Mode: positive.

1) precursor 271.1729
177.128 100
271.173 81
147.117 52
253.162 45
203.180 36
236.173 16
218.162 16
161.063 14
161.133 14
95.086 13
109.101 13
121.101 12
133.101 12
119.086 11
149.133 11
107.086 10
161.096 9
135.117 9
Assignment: Best ion formula, uncertain: C15H27O2S+. A better scan would help confirm this. (p = 0.89). Elutes at 8.8 min.
Annotated peaks: m/z 95.086 C7H11+ (C8H16O2S lost) | m/z 107.086 C8H11+ (C7H16O2S lost) | m/z 109.101 C8H13+ (C7H14O2S lost) | m/z 119.086 C9H11+ (C6H16O2S lost) | m/z 133.101 C10H13+ (C5H14O2S lost) | m/z 135.117 C10H15+ (C5H12O2S lost) | m/z 147.117 C11H15+ (C4H12O2S lost) | m/z 149.133 C11H17+ (C4H10O2S lost) | m/z 161.063 C7H13O2S+ (C8H14 lost) | m/z 161.133 C12H17+ (C3H10O2S lost) | m/z 177.128 C12H17O+ (C3H10OS lost) | m/z 203.180 C15H23+ (H4O2S lost) | m/z 253.162 C15H25OS+ (H2O lost) | m/z 271.173 C15H27O2S+ (precursor)

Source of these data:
Source given for the study: environmental samples
Acquired on: Q Exactive
Study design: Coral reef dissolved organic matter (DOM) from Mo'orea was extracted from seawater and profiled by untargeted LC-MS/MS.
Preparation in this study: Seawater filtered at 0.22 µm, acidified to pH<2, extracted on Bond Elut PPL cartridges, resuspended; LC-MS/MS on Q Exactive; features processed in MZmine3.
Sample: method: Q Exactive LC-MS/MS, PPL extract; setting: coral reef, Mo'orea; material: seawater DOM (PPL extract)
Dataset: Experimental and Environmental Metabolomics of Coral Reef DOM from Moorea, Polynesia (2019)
